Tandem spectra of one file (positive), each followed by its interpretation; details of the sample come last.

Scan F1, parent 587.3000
strong (>30%): 70.0655 [C4H8N+] 72.0812 [C4H10N+] 86.0965 [C5H12N+] 157.1339 [C8H17N2O+] 187.1081 [C8H15N2O3+] 215.1387 [C10H19N2O3+]
medium (5-30%): 84.0448 [C4H6NO+] 84.0811 [C5H10N+] 129.1025 [C6H13N2O+] 185.1289 [C9H17N2O2+] 302.1369 427.2117 526.7831
weak (<5%): 50.9584 185.0924 [C8H13N2O3+]
C25H43N6O10+; most likely C25H42N6O10 as [M+H]+. No structure assigned. RT 124 s.

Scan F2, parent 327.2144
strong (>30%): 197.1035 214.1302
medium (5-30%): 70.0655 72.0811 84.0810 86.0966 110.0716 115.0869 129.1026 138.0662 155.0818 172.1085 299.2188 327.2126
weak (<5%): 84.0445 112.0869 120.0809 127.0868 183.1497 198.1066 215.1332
Precursor loses CO to 299.2188. Fragments with one fitting formula: 172.1085 C7H14N3O2+, 138.0662 C6H8N3O+, 129.1026 C6H13N2O+, 115.0869 C5H11N2O+, 110.0716 C5H8N3+, 86.0966 C5H12N+, 84.0810 C5H10N+, 72.0811 C4H10N+, 70.0655 C4H8N+. Possible markers: 70.0655 (proline immonium). Formula candidates: C14H27N6O3+ 0.09. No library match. RT 125 s.

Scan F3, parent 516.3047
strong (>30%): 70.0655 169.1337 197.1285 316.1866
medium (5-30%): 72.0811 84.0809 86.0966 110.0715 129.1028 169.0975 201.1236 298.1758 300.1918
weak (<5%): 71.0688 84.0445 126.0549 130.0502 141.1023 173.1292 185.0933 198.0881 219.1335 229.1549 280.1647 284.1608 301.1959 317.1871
Fragments with one fitting formula: 169.1337 C9H17N2O+, 169.0975 C8H13N2O2+, 129.1028 C6H13N2O+, 110.0715 C5H8N3+, 86.0966 C5H12N+, 84.0809 C5H10N+, 72.0811 C4H10N+, 70.0655 C4H8N+. Possible markers: 86.0966 (leucine or isoleucine immonium), 70.0655 (proline immonium). Formula candidates: C26H43N3NaO6+ 0.11. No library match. RT 125 s.

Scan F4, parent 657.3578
strong (>30%): 70.0656 [C4H8N+] 86.0967 [C5H12N+] 141.1023 [C7H13N2O+] 157.1335 [C8H17N2O+] 169.0979 [C8H13N2O2+] 185.1290 [C9H17N2O2+] 258.1452 [C11H20N3O4+]
medium (5-30%): 53.0586 72.0811 [C4H10N+] 74.0728 108.9435 161.0921 [C6H13N2O3+] 169.1335 [C9H17N2O+] 216.0974 [C8H14N3O4+] 286.1770 304.7841 337.1902 367.3362 464.2614 623.0211
C28H49N8O10+; most likely C28H48N8O10 as [M+H]+. No structure assigned. RT 125 s.
Candidates for C28H48N8O10 [M+H]+, with the chance of each: CC(C)CC(NC(=O)C(C)N)C(=O)NC(C(=O)NC(CC(N)=O)C(=O)N1CCCC1C(=O)NC(C)C(=O)NC(C)C(=O)O)C(C)O (in silico) (17%); none of these (83%)

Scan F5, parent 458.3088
strong (>30%): 70.0655 [C4H8N+] 72.0811 [C4H10N+] 86.0966 [C5H12N+] 129.1026 [C6H13N2O+] 197.1037 [C8H13N4O2+] 458.3088 [precursor]
medium (5-30%): 84.0446 [C4H6NO+] 84.0810 [C5H10N+] 110.0713 [C5H8N3+] 115.0867 [C5H11N2O+] 120.0808 [C8H10N+] 136.0759 [C8H10NO+] 140.0822 [C6H10N3O+] 155.0823 [C7H11N2O2+] 185.1653 [C10H21N2O+] 214.1308 [C8H16N5O2+] 232.1409 [C8H18N5O3+] 245.1872 [C12H25N2O3+] 310.1875 [C14H24N5O3+] 345.2263
weak (<5%): 56.0500 [C3H6N+] 60.0450 [C2H6NO+] 60.0898 75.0558 [C2H7N2O+] 87.0558 87.1000 91.9294 101.0709 112.0869 [C5H10N3+] 113.0707 126.0551 138.0665 [C6H8N3O+] 152.0821 [C7H10N3O+] 172.1082 183.1490 [C10H19N2O+] 187.1073 [C8H15N2O3+]
C20H40N7O5+; most likely C20H39N7O5 as [M+H]+. No structure assigned. RT 127 s.

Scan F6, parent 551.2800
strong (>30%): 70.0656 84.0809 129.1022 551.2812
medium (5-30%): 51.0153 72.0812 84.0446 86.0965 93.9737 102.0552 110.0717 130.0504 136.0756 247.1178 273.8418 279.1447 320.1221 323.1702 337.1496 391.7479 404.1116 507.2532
Fragments with one fitting formula: 136.0756 C8H10NO+, 130.0504 C5H8NO3+, 129.1022 C6H13N2O+, 110.0717 C5H8N3+, 102.0552 C4H8NO2+, 86.0965 C5H12N+, 84.0809 C5H10N+, 84.0446 C4H6NO+, 72.0812 C4H10N+, 70.0656 C4H8N+. Possible markers: 86.0965 (leucine or isoleucine immonium), 84.0809 (lysine or pipecolate immonium), 84.0446 (glutamate or glutamine fragment). No confident formula. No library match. RT 127 s.

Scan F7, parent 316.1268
strong (>30%): 72.0811 [C4H10N+] 86.0966 [C5H12N+] 316.1270 [precursor]
medium (5-30%): 70.0655 [C4H8N+] 84.0445 [C4H6NO+] 84.0810 [C5H10N+] 110.0713 [C5H8N3+] 120.0808 [C8H10N+] 129.1023 [C6H13N2O+] 136.0754 [C8H10NO+]
weak (<5%): 55.0546 [C4H7+] 56.0499 [C3H6N+] 60.0448 60.0560 71.0687 74.0605 [C3H8NO+] 79.0489 80.0923 87.0995 88.0399 102.0554 [C4H8NO2+] 102.0913 [C5H12NO+] 104.0528 112.0875 115.1481 130.0862 [C6H12NO2+] 139.0865 170.0594 187.1439 188.0710 [C11H10NO2+] 234.7682 299.0999 [C14H16N2NaO4+ loss of NH3]
Ion formula probably C14H19N3NaO4+. This spectrum alone may not be enough to confirm it. RT 127 s.
Candidates for C14H19N3O4 [M+Na]+, with the chance of each: Phe-Gln, NC(=O)CCC(NC(=O)C(N)Cc1ccccc1)C(=O)O (40%); none of these (60%)

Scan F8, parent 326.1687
strong (>30%): 120.0809 [C8H10N+] 129.1024 [C6H13N2O+] 197.1036 214.1302 326.1689 [precursor]
medium (5-30%): 70.0655 [C4H8N+] 72.0811 [C4H10N+] 84.0446 [C4H6NO+] 84.0810 [C5H10N+] 86.0967 [C5H12N+] 296.1587 [C12H23N3NaO4+ loss of CH2O] 299.2190
weak (<5%): 55.0547 56.0499 60.0449 74.0603 [C3H8NO+] 87.0997 88.0392 104.0530 110.0714 [C5H8N3+] 112.0868 [C5H10N3+] 115.0867 [C5H11N2O+] 121.0841 127.0867 130.1058 136.0755 [C8H10NO+] 138.0662 [C6H8N3O+] 154.0982 155.0818 172.1083 [C7H14N3O2+] 183.1125 226.1190 226.1550 [C11H20N3O2+] 239.1376 [C10H20N2NaO3+ loss of C3H5NO2] 282.1429 308.1588 [C13H23N3NaO4+ loss of H2O]
Ion formula probably C13H25N3NaO5+. RT 128 s.

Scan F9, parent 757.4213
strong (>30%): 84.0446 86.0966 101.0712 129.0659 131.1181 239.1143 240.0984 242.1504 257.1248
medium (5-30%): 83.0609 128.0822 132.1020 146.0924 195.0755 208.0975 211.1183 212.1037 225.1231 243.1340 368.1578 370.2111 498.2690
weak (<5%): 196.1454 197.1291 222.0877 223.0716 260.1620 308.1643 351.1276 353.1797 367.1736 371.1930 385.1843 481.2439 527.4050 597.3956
Fragments with one fitting formula: 146.0924 C5H12N3O2+, 132.1020 C6H14NO2+, 131.1181 C6H15N2O+, 129.0659 C5H9N2O2+, 128.0822 C5H10N3O+, 101.0712 C4H9N2O+, 86.0966 C5H12N+, 84.0446 C4H6NO+, 83.0609 C4H7N2+. Possible markers: 86.0966 (leucine or isoleucine immonium), 84.0446 (glutamate or glutamine fragment). No confident formula. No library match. RT 129 s.

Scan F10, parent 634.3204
strong (>30%): 70.0655 [C4H8N+] 72.0811 [C4H10N+] 141.1023 [C7H13N2O+] 169.0974 [C8H13N2O2+] 214.1188 [C9H16N3O3+] 240.1345 [C11H18N3O3+] 421.2085 [C20H29N4O6+]
medium (5-30%): 115.0866 [C5H11N2O+] 136.0759 [C8H10NO+] 143.0814 [C6H11N2O2+] 182.0812 [C9H12NO3+] 186.1237 [C8H16N3O2+] 197.0920 [C9H13N2O3+] 212.1029 [C9H14N3O3+] 253.1180 [C12H17N2O4+] 283.1398 294.1451 [C14H20N3O4+] 311.1714 354.1783 [C15H24N5O5+] 365.1836 382.2104 436.2221 453.2471
weak (<5%): 86.0965 127.0869 129.1025 165.0550 195.0761 266.1132 311.2062 337.1499 354.2173 422.2092
C29H44N7O9+; most likely C29H43N7O9 as [M+H]+. No structure assigned. Likely class: Polypeptides. RT 130 s.
Candidates for C29H43N7O9 [M+H]+, with the chance of each: CC(NC(=O)C(C)NC(=O)C1CCCN1C(=O)C(CC(N)=O)NC(=O)C(N)C(C)C)C(=O)NC(Cc1ccc(O)cc1)C(=O)O (in silico) (17%); none of these (83%)

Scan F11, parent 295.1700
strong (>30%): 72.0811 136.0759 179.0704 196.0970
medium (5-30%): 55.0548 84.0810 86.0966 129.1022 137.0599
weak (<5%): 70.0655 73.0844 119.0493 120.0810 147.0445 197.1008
Fragments with one fitting formula: 129.1022 C6H13N2O+, 86.0966 C5H12N+, 84.0810 C5H10N+, 72.0811 C4H10N+, 55.0548 C4H7+. No confident formula. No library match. RT 131 s.

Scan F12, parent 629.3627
strong (>30%): 86.0966 [C5H12N+] 101.0710 [C4H9N2O+] 131.1181 [C6H15N2O+] 240.0981 [C10H14N3O4+] 242.1502 [C11H20N3O3+] 370.2090
medium (5-30%): 83.0606 [C4H7N2+] 84.0446 [C4H6NO+] 128.0819 [C5H10N3O+] 129.0660 [C5H9N2O2+] 132.1019 [C6H14NO2+] 146.0925 [C5H12N3O2+] 197.1288 [C10H17N2O2+] 208.0972 [C11H14NO3+] 211.1192 [C9H15N4O2+] 212.1033 [C9H14N3O3+] 225.1238 [C11H17N2O3+] 239.1140 [C10H15N4O3+] 243.1333 257.1245 353.1824 371.1914 388.2192 [C16H30N5O6+]
weak (<5%): 70.0654 72.0811 87.1000 195.0769 214.1557 223.0709 241.1010 260.1602 308.1602 354.1648 368.1574 387.2355 498.2664
C27H49N8O9+; most likely C27H48N8O9 as [M+H]+. No structure assigned. RT 132 s.

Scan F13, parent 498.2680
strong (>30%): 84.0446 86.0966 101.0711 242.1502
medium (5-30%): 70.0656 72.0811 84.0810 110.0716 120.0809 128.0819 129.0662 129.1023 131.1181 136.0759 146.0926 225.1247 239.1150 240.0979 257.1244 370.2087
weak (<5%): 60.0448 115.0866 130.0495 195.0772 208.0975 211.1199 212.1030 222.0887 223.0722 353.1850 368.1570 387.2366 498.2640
Fragments with one fitting formula: 146.0926 C5H12N3O2+, 136.0759 C8H10NO+, 131.1181 C6H15N2O+, 129.1023 C6H13N2O+, 129.0662 C5H9N2O2+, 128.0819 C5H10N3O+, 120.0809 C8H10N+, 110.0716 C5H8N3+, 101.0711 C4H9N2O+, 86.0966 C5H12N+, 84.0810 C5H10N+, 84.0446 C4H6NO+, 72.0811 C4H10N+, 70.0656 C4H8N+. Possible markers: 86.0966 (leucine or isoleucine immonium), 84.0446 (glutamate or glutamine fragment), 70.0656 (proline immonium). No confident formula. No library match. RT 132 s.

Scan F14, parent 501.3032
strong (>30%): 70.0655 [C4H8N+] 86.0966 [C5H12N+] 242.1499 [C11H20N3O3+]
medium (5-30%): 72.0811 [C4H10N+] 84.0446 [C4H6NO+] 84.0810 [C5H10N+] 90.0549 [C3H8NO2+] 101.0712 [C4H9N2O+] 110.0713 [C5H8N3+] 120.0809 [C8H10N+] 129.1024 [C6H13N2O+] 131.1179 [C6H15N2O+] 136.0758 [C8H10NO+] 143.1182 [C7H15N2O+] 147.0764 [C5H11N2O3+] 157.1337 [C8H17N2O+] 171.1133 [C8H15N2O2+] 185.1286 [C9H17N2O2+] 200.1031 [C8H14N3O3+] 201.0875 [C8H13N2O4+] 218.1137 [C8H16N3O4+] 225.1242 [C11H17N2O3+] 260.1600 [C11H22N3O4+]
weak (<5%): 60.0449 102.0553 130.0499 140.0683 197.1289 208.0971 228.1335 239.1757 243.1335 284.1979 331.1959 355.2340 501.3038 [precursor]
C22H41N6O7+; most likely C22H40N6O7 as [M+H]+. No structure assigned. RT 133 s.

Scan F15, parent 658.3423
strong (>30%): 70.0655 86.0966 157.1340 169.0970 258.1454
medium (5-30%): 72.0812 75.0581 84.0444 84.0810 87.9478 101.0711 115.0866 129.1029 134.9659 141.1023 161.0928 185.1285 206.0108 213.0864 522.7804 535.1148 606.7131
Fragments with one fitting formula: 161.0928 C6H13N2O3+, 157.1340 C8H17N2O+, 141.1023 C7H13N2O+, 129.1029 C6H13N2O+, 115.0866 C5H11N2O+, 101.0711 C4H9N2O+, 86.0966 C5H12N+, 84.0810 C5H10N+, 84.0444 C4H6NO+, 72.0812 C4H10N+, 70.0655 C4H8N+. Possible markers: 86.0966 (leucine or isoleucine immonium), 70.0655 (proline immonium). No confident formula. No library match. RT 134 s.

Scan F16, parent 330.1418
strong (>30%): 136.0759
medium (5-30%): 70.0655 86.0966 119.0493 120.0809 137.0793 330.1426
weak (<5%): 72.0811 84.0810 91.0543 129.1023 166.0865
Fragments with one fitting formula: 136.0759 C8H10NO+, 120.0809 C8H10N+, 86.0966 C5H12N+, 70.0655 C4H8N+. Possible markers: 136.0759 (tyrosine immonium). No confident formula. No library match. RT 136 s.

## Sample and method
Organism: Mus musculus
Instrument: Q Exactive
Method: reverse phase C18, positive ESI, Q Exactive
Extract: methanol-water (1:1)
Study: ABX 3D Mouse Plates 1-16
